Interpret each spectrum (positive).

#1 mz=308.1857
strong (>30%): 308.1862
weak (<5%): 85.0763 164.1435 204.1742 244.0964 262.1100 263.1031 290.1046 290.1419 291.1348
Ion formula probably C17H26NO4+. A better scan would help confirm this. Elutes at 2.5 min.

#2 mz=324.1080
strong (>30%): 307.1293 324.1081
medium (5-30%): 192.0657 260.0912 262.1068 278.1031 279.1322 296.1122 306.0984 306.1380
Ion formula C15H18NO7+; adduct and structure open. Elutes at 2.5 min.
Assigned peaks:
- 324.1081 C15H18NO7+ (precursor)
- 306.0984 C15H16NO6+ (loss of H2O)
- 296.1122 C14H18NO6+ (loss of CO)
- 278.1031 C14H16NO5+ (loss of CH2O2)
- 262.1068 C14H16NO4+ (loss of CH2O3)
- 260.0912 C14H14NO4+ (loss of CH2O2 + H2O)
- 192.0657 C10H10NO3+ (loss of C5H8O4)

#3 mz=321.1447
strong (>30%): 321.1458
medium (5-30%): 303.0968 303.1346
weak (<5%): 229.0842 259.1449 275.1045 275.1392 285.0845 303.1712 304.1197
Likely formula C16H20N2O5 ([M+H]+, ion C16H21N2O5+). A better scan would help confirm this. Elutes at 2.5 min.
Assigned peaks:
- 321.1458 C16H21N2O5+ (precursor)
- 303.1346 C16H19N2O4+ (loss of H2O)
- 275.1392 C15H19N2O3+ (loss of CH2O2)
- 259.1449 C15H19N2O2+ (loss of CH2O3)

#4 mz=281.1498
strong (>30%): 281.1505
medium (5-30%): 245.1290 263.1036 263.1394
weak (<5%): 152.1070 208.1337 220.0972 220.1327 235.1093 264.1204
Ion formula C14H21N2O4+; adduct and structure open. A better scan would help confirm this. Elutes at 2.6 min.
Assigned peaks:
- 281.1505 C14H21N2O4+ (precursor)
- 263.1394 C14H19N2O3+ (loss of H2O)
- 245.1290 C14H17N2O2+ (loss of 2 H2O)
- 220.1327 C13H18NO2+ (loss of CH3NO2)
- 220.0972 C12H14NO3+ (loss of C2H7NO)
- 208.1337 C12H18NO2+ (loss of C2H3NO2)
- 152.1070 C9H14NO+ (loss of C5H7NO3)

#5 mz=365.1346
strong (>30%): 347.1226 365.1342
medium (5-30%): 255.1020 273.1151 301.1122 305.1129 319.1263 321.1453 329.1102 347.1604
Ion formula probably C17H21N2O7+. A better scan would help confirm this. Elutes at 2.6 min.

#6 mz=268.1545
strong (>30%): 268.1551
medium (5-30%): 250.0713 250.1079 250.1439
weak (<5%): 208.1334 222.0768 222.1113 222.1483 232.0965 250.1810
Ion formula C14H22NO4+; adduct and structure open. Elutes at 2.6 min.

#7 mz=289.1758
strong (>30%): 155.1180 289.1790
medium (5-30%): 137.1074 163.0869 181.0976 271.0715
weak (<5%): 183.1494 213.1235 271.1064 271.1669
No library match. Candidate ion formulas, none certain: C13H25N2O5+ (46% of fragment height). If right, neutral C13H24N2O5, [M+H]+. Under C13H25N2O5+: peaks explained: 213.1235 C10H17N2O3+, 183.1494 C10H19N2O+, 155.1180 C8H15N2O+, 137.1074 C8H13N2+. Elutes at 2.6 min.

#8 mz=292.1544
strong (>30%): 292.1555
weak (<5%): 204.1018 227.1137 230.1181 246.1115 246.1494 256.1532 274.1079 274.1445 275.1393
Likely formula C16H21NO4 ([M+H]+, ion C16H22NO4+). Elutes at 2.6 min.
Ranked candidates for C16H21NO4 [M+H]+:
- 4-cyano-4-(3,4-dimethoxyphenyl)-5-methylhexanoic acid, COc1ccc(C(C#N)(CCC(=O)O)C(C)C)cc1OC: 0.07
- CCOC(=O)CCC1CCc2ccc(OC)cc2NC1=O: 0.03
- other: 0.90
Assigned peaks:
- 292.1555 C16H22NO4+ (precursor)
- 274.1445 C16H20NO3+ (loss of H2O)
- 246.1494 C15H20NO2+ (loss of CH2O2)
- 230.1181 C14H16NO2+ (loss of C2H6O2)
- 204.1018 C12H14NO2+ (loss of C4H8O2)

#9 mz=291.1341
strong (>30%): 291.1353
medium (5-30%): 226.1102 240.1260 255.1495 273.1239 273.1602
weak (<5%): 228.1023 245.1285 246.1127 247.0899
Ion formula probably C15H19N2O4+. Elutes at 2.7 min.

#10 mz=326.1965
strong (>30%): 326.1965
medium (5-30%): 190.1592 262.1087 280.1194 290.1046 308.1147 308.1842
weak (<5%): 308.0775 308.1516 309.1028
Likely calcium adduct ion: CaC11H32N3O5+. Elutes at 2.7 min.

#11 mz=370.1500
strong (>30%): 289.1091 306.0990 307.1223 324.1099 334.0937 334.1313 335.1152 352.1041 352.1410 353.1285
Ion formula probably C17H24NO8+. This ion alone may not settle the call. Elutes at 2.7 min.

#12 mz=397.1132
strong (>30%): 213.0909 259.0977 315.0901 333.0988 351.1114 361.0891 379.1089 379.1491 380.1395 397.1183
Ion formula C18H21O10+; adduct and structure open. A better scan would help confirm this. Elutes at 2.7 min.

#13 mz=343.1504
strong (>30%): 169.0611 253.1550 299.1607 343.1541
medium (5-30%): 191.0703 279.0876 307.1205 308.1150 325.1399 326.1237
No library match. Candidate ion formulas, none certain: C15H23N2O7+ (65% of fragment height). If right, neutral C15H22N2O7, [M+H]+. Under C15H23N2O7+: fragment formulas: 326.1237 C15H20NO7+, 325.1399 C15H21N2O6+, 299.1607 C14H23N2O5+, 253.1550 C13H21N2O3+, 191.0703 C11H11O3+, 169.0611 C7H9N2O3+. Losses from the precursor: NH3 to 326.1237, H2O to 325.1399, CO2 to 299.1607. Elutes at 2.7 min.

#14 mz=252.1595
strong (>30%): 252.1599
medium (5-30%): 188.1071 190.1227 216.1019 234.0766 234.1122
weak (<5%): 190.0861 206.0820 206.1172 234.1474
Ion formula probably C14H22NO3+. Elutes at 2.8 min.

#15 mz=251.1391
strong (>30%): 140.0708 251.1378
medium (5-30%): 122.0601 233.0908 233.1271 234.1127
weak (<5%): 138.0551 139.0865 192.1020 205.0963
Likely formula C13H18N2O3 ([M+H]+, ion C13H19N2O3+). Elutes at 2.8 min.
Ranked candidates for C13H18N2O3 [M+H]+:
- Cladosin C (major tautomer), CC(C)=C1NC(=O)C(C(=N)C=CCC(C)O)=C1O: 0.14
- other: 0.86
Assigned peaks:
- 251.1378 C13H19N2O3+ (precursor)
- 234.1127 C13H16NO3+ (loss of NH3)
- 192.1020 C11H14NO2+ (loss of C2H5NO)
- 140.0708 C7H10NO2+ (loss of C6H9NO)
- 139.0865 C7H11N2O+ (loss of C6H8O2)
- 138.0551 C7H8NO2+ (loss of C6H11NO)
- 122.0601 C7H8NO+ (loss of C6H11NO2)

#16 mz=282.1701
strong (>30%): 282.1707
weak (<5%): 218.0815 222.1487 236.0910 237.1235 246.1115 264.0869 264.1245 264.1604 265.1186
Likely formula C15H23NO4 ([M+H]+, ion C15H24NO4+). Elutes at 2.8 min.
Assigned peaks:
- 282.1707 C15H24NO4+ (precursor)
- 264.1604 C15H22NO3+ (loss of H2O)
- 222.1487 C13H20NO2+ (loss of C2H4O2)

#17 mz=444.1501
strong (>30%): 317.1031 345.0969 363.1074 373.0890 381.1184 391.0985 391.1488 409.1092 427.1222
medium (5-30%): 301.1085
Ion formula C19H26NO11+; adduct and structure open. Elutes at 2.8 min.
Assigned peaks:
- 391.1488 C16H25NO10+•
- 381.1184 C18H21O9+ (loss of CH5NO2)
- 363.1074 C18H19O8+ (loss of CH7NO3)
- 345.0969 C18H17O7+ (loss of CH9NO4)
- 317.1031 C17H17O6+ (loss of C2H9NO5)

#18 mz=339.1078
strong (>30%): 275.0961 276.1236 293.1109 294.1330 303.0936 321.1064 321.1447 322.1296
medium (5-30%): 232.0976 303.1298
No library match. Formula: undetermined. Elutes at 2.8 min.

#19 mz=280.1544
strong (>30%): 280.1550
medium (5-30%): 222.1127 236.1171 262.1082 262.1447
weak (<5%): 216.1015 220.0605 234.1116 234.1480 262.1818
Ion formula C15H22NO4+; adduct and structure open. Elutes at 2.8 min.

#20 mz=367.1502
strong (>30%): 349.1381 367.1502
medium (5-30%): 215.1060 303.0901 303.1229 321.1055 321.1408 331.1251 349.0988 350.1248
Ion formula probably C17H23N2O7+. A better scan would help confirm this. Elutes at 2.8 min.

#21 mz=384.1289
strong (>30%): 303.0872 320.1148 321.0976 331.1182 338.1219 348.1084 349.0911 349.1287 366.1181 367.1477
Ion formula probably C17H22NO9+. Elutes at 2.8 min.
Assigned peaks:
- 366.1181 C17H20NO8+ (loss of H2O)
- 349.0911 C17H17O8+ (loss of H2O + NH3)
- 348.1084 C17H18NO7+ (loss of 2 H2O)
- 321.0976 C16H17O7+ (loss of CH5NO2)
- 303.0872 C16H15O6+ (loss of CH7NO3)

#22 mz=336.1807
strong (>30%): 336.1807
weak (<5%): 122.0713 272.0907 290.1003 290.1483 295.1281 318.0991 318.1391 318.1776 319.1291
Ion formula probably C18H26NO5+. A better scan would help confirm this. Elutes at 2.8 min.

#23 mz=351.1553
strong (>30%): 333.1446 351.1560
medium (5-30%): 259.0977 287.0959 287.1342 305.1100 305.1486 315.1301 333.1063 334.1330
Ion formula probably C17H23N2O6+. A better scan would help confirm this. Elutes at 2.8 min.

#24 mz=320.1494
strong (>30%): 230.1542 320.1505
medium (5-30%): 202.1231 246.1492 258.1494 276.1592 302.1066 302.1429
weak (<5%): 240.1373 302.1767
Likely formula C17H21NO5 ([M+H]+, ion C17H22NO5+). Elutes at 2.9 min.
Assigned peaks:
- 320.1505 C17H22NO5+ (precursor)
- 276.1592 C16H22NO3+ (loss of CO2)
- 258.1494 C16H20NO2+ (loss of CH2O3)
- 246.1492 C15H20NO2+ (loss of C2H2O3)
- 230.1542 C15H20NO+ (loss of C2H2O4)
- 202.1231 C13H16NO+ (loss of C4H6O4)

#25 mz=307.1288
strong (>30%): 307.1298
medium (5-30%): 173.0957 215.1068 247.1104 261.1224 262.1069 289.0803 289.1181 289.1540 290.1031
Ion formula probably C15H19N2O5+. Elutes at 2.9 min.
Assigned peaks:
- 307.1298 C15H19N2O5+ (precursor)
- 290.1031 C15H16NO5+ (loss of NH3)
- 289.1181 C15H17N2O4+ (loss of H2O)
- 262.1069 C14H16NO4+ (loss of CH3NO)
- 215.1068 C14H15O2+ (loss of CH4N2O3)
- 173.0957 C12H13O+ (loss of C3H6N2O4)

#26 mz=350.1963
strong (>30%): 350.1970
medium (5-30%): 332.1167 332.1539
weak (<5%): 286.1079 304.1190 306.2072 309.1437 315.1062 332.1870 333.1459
Likely metal adduct ion. Elutes at 2.9 min.

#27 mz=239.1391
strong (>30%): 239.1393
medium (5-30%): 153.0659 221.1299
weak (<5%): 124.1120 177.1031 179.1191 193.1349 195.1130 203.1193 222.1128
Likely formula C12H18N2O3 ([M+H]+, ion C12H19N2O3+). Elutes at 2.9 min.
Assigned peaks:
- 239.1393 C12H19N2O3+ (precursor)
- 222.1128 C12H16NO3+ (loss of NH3)
- 195.1130 C10H15N2O2+ (loss of C2H4O)
- 177.1031 C10H13N2O+ (loss of C2H6O2)
- 153.0659 C7H9N2O2+ (loss of C5H10O)
- 124.1120 C8H14N+ (loss of C4H5NO3)

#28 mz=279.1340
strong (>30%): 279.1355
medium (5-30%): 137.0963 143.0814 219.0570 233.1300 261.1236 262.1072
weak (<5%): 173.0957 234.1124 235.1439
Ion formula probably C14H19N2O4+. A better scan would help confirm this. Elutes at 2.9 min.
Assigned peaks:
- 279.1355 C14H19N2O4+ (precursor)
- 262.1072 C14H16NO4+ (loss of NH3)
- 261.1236 C14H17N2O3+ (loss of H2O)
- 235.1439 C13H19N2O2+ (loss of CO2)
- 234.1124 C13H16NO3+ (loss of CH3NO)
- 173.0957 C12H13O+ (loss of C2H6N2O3)
- 143.0814 C6H11N2O2+ (loss of C8H8O2)
- 137.0963 C9H13O+ (loss of C5H6N2O3)

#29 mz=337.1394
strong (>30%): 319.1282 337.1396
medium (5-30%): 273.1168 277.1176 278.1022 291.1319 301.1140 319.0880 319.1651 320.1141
Ion formula probably C16H21N2O6+. Elutes at 2.9 min.
Assigned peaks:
- 337.1396 C16H21N2O6+ (precursor)
- 320.1141 C16H18NO6+ (loss of NH3)
- 319.1282 C16H19N2O5+ (loss of H2O)
- 278.1022 C14H16NO5+ (loss of C2H5NO)

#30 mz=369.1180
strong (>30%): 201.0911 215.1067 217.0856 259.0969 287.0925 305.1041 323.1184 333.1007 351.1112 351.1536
Ion formula probably C17H21O9+. Elutes at 2.9 min.
Assigned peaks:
- 287.0925 C16H15O5+ (loss of CH6O4)
- 259.0969 C15H15O4+ (loss of C2H6O5)
- 217.0856 C13H13O3+ (loss of C4H8O6)
- 215.1067 C14H15O2+ (loss of C3H6O7)
- 201.0911 C13H13O2+ (loss of C4H8O7)

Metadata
Source given for the study: environmental samples
MS platform: Q Exactive
Preparation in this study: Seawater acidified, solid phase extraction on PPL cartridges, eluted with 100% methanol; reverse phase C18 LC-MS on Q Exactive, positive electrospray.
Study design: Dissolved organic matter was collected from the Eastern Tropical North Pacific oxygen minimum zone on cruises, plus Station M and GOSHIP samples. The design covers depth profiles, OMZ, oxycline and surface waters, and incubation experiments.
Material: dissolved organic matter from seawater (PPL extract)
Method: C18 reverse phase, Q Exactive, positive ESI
Extract: solid phase extraction (PPL), methanol
Title: Lab ETNP 2017 and 2018
MassIVE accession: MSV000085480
